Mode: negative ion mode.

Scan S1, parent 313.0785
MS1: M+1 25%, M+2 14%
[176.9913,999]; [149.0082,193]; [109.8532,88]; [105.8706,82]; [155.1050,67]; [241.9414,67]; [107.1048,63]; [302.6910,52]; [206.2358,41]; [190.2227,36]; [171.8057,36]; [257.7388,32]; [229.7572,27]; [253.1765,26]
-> Tentative formulas, best first: C11H13N4O7- 0.19. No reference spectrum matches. tR 902 s. CE 40.

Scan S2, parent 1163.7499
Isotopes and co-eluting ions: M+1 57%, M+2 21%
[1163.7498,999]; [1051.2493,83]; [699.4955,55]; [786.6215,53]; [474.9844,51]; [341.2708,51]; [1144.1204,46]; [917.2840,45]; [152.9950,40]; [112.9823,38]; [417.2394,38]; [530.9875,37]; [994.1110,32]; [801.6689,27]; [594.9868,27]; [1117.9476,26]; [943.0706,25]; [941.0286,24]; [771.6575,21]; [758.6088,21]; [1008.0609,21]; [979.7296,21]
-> Best ion formula, uncertain: C61H113O16P2-. This scan alone may not settle the call. tR 929 s. CE 20.

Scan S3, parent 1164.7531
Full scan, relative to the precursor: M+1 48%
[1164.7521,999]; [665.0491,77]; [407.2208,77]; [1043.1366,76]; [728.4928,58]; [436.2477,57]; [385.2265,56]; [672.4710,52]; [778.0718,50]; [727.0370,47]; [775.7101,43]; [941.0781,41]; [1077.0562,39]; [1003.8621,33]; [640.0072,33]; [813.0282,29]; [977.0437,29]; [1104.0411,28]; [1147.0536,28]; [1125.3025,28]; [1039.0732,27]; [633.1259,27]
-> Best ion formula, uncertain: C61H113O16P2-. What was isolated is the M+1 isotope of that ion. tR 924 s. CE 20.

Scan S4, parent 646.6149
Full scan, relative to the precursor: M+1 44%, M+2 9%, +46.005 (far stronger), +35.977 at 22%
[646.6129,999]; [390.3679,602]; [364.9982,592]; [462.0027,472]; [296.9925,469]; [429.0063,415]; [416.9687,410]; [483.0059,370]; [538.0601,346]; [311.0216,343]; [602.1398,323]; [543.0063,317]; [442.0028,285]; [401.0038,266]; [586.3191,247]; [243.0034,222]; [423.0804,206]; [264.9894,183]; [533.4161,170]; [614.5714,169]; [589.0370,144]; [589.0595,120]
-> The ion is C42H80NO3-. This ion alone may not settle the call. Some main peaks are unassigned, so the spectrum may be mixed. tR 920 s. CE 20.

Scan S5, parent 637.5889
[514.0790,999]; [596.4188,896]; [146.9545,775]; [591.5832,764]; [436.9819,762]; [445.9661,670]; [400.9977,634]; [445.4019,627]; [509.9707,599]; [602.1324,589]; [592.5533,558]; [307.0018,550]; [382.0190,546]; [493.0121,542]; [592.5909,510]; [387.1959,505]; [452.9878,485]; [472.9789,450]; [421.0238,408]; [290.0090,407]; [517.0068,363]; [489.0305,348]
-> Best ion formula, uncertain: C39H77N2O4-. This scan alone may not settle the call. Some main peaks are unassigned, so the spectrum may be mixed. tR 895 s. CE 20.

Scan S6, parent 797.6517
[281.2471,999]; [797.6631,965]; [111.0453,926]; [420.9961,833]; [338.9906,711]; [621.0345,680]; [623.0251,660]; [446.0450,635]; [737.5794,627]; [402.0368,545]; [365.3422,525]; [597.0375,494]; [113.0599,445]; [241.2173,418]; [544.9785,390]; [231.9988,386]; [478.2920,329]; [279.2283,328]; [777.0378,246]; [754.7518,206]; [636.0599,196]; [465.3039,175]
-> Best ion formula, uncertain: C46H90N2O6P-. This ion alone may not settle the call. tR 911 s. CE 20.

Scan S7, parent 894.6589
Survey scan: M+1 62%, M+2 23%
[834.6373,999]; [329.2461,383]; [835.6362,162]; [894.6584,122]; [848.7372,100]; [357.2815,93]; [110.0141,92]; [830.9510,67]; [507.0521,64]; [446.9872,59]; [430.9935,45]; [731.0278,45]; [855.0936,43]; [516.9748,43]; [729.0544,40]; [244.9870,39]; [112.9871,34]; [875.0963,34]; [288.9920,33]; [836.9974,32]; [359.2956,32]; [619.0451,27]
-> Best ion formula, uncertain: C51H93NO9P-. Estimated probability 0.80. tR 890 s. CE 20.
Peak formulas, by exact mass: 834.6373 C49H89NO7P- (loss of C2H4O2); 894.6584 C51H93NO9P- precursor

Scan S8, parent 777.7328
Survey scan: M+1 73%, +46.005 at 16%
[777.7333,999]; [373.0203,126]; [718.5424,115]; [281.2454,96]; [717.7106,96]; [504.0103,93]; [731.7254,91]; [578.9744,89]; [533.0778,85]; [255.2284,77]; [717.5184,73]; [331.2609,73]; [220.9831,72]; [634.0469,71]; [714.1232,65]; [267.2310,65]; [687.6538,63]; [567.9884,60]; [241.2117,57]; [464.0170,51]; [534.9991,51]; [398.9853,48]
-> Precursor loses CH2O2 to 731.7254, C2H4O2 to 717.7106. Formula: undetermined. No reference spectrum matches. tR 898 s. CE 20.

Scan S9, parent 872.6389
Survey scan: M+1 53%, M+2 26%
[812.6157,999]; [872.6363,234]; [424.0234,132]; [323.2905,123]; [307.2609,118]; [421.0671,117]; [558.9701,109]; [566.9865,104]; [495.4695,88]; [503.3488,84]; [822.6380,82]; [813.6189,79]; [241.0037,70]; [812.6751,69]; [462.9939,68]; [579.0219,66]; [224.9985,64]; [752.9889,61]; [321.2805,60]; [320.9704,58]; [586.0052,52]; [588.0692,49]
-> Best ion formula, uncertain: C48H91NO10P-. tR 899 s. CE 20.
Peak formulas, by exact mass: 503.3488 C27H52O6P-; 812.6157 C46H87NO8P- (loss of C2H4O2); 872.6363 C48H91NO10P- precursor

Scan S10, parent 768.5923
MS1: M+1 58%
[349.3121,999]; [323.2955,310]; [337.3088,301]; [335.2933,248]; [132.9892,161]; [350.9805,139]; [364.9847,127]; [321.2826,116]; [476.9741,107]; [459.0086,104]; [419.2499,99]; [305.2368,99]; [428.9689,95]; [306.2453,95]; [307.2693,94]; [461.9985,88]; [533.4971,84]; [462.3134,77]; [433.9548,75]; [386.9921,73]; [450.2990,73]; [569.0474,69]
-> Best ion formula, uncertain: C44H83NO7P-. tR 900 s. CE 40.

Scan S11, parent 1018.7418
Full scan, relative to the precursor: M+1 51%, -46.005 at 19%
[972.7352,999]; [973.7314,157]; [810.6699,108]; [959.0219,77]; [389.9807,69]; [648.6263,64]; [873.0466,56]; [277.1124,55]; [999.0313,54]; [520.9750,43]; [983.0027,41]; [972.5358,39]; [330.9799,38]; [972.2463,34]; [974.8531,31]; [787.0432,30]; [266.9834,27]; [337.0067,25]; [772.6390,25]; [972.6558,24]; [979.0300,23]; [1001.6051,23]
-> Best ion formula, uncertain: C55H104NO15-. Class: Sphingolipids. Estimated probability 0.80. tR 926 s. CE 20.
Peak formulas, by exact mass: 648.6263 C42H82NO3-; 810.6699 C52H90O6-•; 972.7352 C54H102NO13- (loss of CH2O2)

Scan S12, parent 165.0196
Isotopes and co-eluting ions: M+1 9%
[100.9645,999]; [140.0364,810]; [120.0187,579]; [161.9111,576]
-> Best ion formula, uncertain: C8H5O4-. Some main peaks are unassigned, so the spectrum may be mixed. tR 919 s. CE 40.

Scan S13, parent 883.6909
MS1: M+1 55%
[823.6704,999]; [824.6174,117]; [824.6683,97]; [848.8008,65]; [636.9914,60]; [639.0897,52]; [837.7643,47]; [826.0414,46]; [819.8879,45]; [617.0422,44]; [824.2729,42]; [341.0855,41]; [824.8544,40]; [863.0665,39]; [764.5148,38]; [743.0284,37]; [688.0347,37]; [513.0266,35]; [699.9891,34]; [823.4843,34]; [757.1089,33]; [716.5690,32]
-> Best ion formula, uncertain: C50H96N2O8P-. tR 915 s. CE 20.

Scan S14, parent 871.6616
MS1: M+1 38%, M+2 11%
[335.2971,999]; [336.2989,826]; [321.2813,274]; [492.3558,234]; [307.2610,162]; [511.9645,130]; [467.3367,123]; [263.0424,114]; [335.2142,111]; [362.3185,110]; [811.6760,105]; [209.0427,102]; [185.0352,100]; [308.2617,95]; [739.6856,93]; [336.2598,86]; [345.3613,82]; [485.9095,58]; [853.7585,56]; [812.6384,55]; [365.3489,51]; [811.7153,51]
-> The ion is C49H93NO9P-. What was isolated is the M+1 isotope of that ion. tR 907 s. CE 40.

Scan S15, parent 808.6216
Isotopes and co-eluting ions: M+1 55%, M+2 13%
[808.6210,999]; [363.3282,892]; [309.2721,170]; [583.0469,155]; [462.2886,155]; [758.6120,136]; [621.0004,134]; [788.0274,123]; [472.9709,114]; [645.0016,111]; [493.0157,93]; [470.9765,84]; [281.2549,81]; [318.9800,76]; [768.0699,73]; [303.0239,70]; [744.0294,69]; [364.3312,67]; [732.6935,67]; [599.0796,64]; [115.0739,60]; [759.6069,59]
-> Best ion formula, uncertain: C47H87NO7P-. tR 916 s. CE 20.

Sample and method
MS platform: Agilent 6560 Ion Mobility
Preparation in this study: Cell lysis, methanol protein precipitation, MTBE liquid-liquid extraction with SPLASH LIPIDOMIX; hydrophobic phase analysed by reversed-phase LC-MS (Hypersil GOLD aQ) on Agilent 6560 ion mobility, negative mode.
Method: negative mode, DDA, reversed phase lipidomics
Run type: pooled QC
Run details: chromatography: Reversed phase; Thermo Hypersil GOLD aQ (100 x 2.1mm,1.9um); material: Kidney
Study: Hypertonic stress promotes intracellular lipid accumulation via glutamine anaplerosis
Repository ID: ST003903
